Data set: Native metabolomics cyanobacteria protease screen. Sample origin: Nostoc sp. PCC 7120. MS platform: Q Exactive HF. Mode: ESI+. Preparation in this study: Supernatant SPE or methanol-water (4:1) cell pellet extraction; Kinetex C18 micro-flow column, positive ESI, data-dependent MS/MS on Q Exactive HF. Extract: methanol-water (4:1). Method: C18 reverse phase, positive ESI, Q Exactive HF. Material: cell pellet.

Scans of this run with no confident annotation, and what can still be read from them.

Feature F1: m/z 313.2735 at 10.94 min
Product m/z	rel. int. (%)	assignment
55.0550	8	C4H7+
57.0341	35	C3H5O+
57.0706	100	C4H9+
67.0547	13	C5H7+
69.0704	20	C5H9+
71.0862	99	C5H11+
81.0704	27	C6H9+
83.0860	24	C6H11+
85.1017	58	C6H13+
89.0600	9
95.0859	41	C7H11+
97.1015	13	C7H13+
103.0755	5	C5H11O2+
103.1414	4
109.1016	18	C8H13+
123.1169	7	C9H15+ loss of C10H22O3
159.1174	4	C12H15+ loss of C7H22O3
218.0162	18
257.2460	9
303.3167	4
313.2733	65	C19H37O3+ precursor
Annotation?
Probably MG 16:0, C19H38O4, as [M+H-H2O]+. Estimated probability 0.84.

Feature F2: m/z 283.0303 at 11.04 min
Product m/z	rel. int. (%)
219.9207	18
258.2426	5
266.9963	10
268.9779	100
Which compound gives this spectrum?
Reads as inorganic or metal-containing ion. Estimated probability 0.65.

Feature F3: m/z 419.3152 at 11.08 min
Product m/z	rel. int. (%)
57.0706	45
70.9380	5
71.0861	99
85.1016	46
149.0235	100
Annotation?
Formula candidates: C26H43O4+ (score 0.80, explains 75%). Assuming C26H43O4+: fragments: 149.0235 C8H5O3+, 85.1016 C6H13+, 71.0861 C5H11+, 57.0706 C4H9+.

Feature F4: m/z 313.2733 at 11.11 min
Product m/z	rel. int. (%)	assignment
55.0549	8	C4H7+
57.0341	33	C3H5O+
57.0705	100	C4H9+
67.0548	15	C5H7+
69.0705	17	C5H9+
71.0861	76	C5H11+
81.0704	21	C6H9+
83.0861	17	C6H11+
85.1016	43	C6H13+
89.0601	6
95.0860	36	C7H11+
97.1017	9	C7H13+
109.1014	16	C8H13+
123.1166	8	C9H15+ loss of C10H22O3
217.0310	9
257.2470	8
303.3268	4
313.2734	56	C19H37O3+ precursor
Which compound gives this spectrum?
Probably MG 16:0, C19H38O4, as [M+H-H2O]+. Estimated probability 0.84.

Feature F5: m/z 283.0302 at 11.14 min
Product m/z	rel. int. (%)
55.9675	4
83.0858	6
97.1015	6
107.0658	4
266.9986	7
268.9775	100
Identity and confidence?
Reads as inorganic or metal-containing ion. A better scan would help confirm this. Estimated probability 0.78.

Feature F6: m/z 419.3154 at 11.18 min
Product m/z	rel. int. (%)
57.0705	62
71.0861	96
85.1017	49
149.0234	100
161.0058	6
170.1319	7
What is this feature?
Low-mass fragments fit 149.0234 C8H5O3+, 85.1017 C6H13+, 71.0861 C5H11+. Commonly read as 149.0234 (phthalate), though other structures fit.

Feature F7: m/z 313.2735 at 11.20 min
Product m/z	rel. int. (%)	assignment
55.0549	9	C4H7+
57.0342	34	C3H5O+
57.0706	100	C4H9+
67.0549	13	C5H7+
69.0705	17	C5H9+
71.0861	77	C5H11+
81.0704	24	C6H9+
83.0861	25	C6H11+
85.1017	48	C6H13+
89.0600	8
95.0860	39	C7H11+
97.1015	11	C7H13+
103.0756	5	C5H11O2+
109.1015	17	C8H13+
123.1169	7	C9H15+ loss of C10H22O3
147.1168	9	C11H15+ loss of C8H22O3
169.1016	5
211.1489	9
225.1637	7
239.2367	4
257.2472	8
267.2107	11
313.2735	64	C19H37O3+ precursor
What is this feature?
Probably MG 16:0, C19H38O4, as [M+H-H2O]+. Estimated probability 0.83.

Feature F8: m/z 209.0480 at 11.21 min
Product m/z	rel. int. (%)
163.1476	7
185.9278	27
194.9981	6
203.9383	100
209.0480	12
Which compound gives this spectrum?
Reads as inorganic or metal-containing ion. Estimated probability 0.80.

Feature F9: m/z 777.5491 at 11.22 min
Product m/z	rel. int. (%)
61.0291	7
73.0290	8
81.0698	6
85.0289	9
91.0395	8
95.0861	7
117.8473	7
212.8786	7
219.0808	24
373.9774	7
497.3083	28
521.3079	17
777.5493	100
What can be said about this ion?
Low-mass fragments fit 95.0861 C7H11+, 91.0395 C3H7O3+, 85.0289 C4H5O2+, 81.0698 C6H9+, 73.0290 C3H5O2+.

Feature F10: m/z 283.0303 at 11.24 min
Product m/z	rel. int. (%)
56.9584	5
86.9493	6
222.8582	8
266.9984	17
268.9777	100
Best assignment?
Reads as inorganic or metal-containing ion. Estimated probability 0.65.

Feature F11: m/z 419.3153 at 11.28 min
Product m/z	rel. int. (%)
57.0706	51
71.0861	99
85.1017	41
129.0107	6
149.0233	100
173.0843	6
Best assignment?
Low-mass fragments fit 85.1017 C6H13+, 71.0861 C5H11+.

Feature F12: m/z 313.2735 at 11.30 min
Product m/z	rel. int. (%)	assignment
55.0549	8	C4H7+
57.0342	33	C3H5O+
57.0706	100	C4H9+
67.0549	15	C5H7+
69.0706	18	C5H9+
71.0861	77	C5H11+
81.0704	25	C6H9+
83.0861	21	C6H11+
85.1017	52	C6H13+
89.0601	6
95.0860	40	C7H11+
97.1016	12	C7H13+
103.0760	5	C5H11O2+
109.1015	18	C8H13+
123.1169	8	C9H15+ loss of C10H22O3
257.2470	8
313.2736	60	C19H37O3+ precursor
What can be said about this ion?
Probably MG 16:0, C19H38O4, as [M+H-H2O]+. Estimated probability 0.84.

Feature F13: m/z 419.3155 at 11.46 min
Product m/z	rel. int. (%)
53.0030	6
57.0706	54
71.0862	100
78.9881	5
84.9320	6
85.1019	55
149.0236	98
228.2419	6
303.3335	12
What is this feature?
Formula candidates: C26H43O4+ (score 0.84, explains 57%). If right, neutral C26H42O4, [M+H]+. Assuming C26H43O4+: peaks explained: 149.0236 C8H5O3+, 85.1019 C6H13+, 71.0862 C5H11+, 57.0706 C4H9+, 53.0030 C3HO+.

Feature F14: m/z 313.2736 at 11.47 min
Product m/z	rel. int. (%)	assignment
55.0549	9	C4H7+
57.0342	34	C3H5O+
57.0706	100	C4H9+
67.0548	14	C5H7+
69.0705	20	C5H9+
71.0862	77	C5H11+
81.0704	26	C6H9+
83.0861	22	C6H11+
85.1017	50	C6H13+
89.0601	7
95.0860	40	C7H11+
97.1016	12	C7H13+
103.0758	6	C5H11O2+
109.1016	19	C8H13+
123.1170	8	C9H15+ loss of C10H22O3
239.2372	4	C16H31O+ loss of C3H6O2
257.2478	10	C16H33O2+ loss of C3H4O
313.2736	58	C19H37O3+ precursor
Which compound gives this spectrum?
Probably MG 16:0, C19H38O4, as [M+H-H2O]+. Estimated probability 0.84.

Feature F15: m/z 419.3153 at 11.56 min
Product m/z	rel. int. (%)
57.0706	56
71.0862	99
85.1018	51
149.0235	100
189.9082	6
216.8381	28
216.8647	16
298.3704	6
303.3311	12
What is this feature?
Low-mass fragments fit 149.0235 C8H5O3+, 85.1018 C6H13+, 71.0862 C5H11+. Commonly read as 149.0235 (phthalate), though other structures fit.

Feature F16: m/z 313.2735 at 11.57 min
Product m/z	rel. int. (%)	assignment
55.0549	8	C4H7+
57.0342	34	C3H5O+
57.0706	100	C4H9+
67.0549	14	C5H7+
69.0705	17	C5H9+
71.0861	74	C5H11+
81.0704	23	C6H9+
83.0861	20	C6H11+
85.1017	44	C6H13+
89.0601	7
95.0860	35	C7H11+
97.1016	12	C7H13+
103.0758	5	C5H11O2+
109.1015	16	C8H13+
123.1171	6	C9H15+ loss of C10H22O3
257.2478	7	C16H33O2+ loss of C3H4O
313.2734	52	C19H37O3+ precursor
Identity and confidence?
Probably MG 16:0, C19H38O4, as [M+H-H2O]+. Estimated probability 0.84.
